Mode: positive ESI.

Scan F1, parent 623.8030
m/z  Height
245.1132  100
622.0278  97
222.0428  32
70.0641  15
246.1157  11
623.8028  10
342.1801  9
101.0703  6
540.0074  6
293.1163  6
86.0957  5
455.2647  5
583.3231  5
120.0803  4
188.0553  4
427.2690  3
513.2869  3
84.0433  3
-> Fragments with one fitting formula: 101.0703 C4H9N2O+, 86.0957 C5H12N+. No formula scored well. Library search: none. tR 7.6 min.

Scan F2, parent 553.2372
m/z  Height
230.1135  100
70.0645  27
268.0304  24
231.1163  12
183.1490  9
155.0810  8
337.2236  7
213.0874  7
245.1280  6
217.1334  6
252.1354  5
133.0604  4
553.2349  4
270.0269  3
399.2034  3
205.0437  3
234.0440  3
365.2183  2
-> Fragments with one fitting formula: 155.0810 C7H11N2O2+, 70.0645 C4H8N+. No formula scored well. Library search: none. tR 7.5 min.

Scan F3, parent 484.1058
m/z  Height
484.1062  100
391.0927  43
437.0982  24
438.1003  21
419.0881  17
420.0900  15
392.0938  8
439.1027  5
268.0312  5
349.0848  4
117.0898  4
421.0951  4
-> Losses from the precursor: CH2O2 to 438.1003, CH2O2 + H2O to 420.0900. No formula scored well. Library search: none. tR 7.9 min.

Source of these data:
Species: Burkholderia cenocepacia
Acquired on: impact II
Method: positive mode, impact II
Extract: C18 SPE
Strain: J2315
Medium: M9 minimal medium
Genotype: wild type
Dataset: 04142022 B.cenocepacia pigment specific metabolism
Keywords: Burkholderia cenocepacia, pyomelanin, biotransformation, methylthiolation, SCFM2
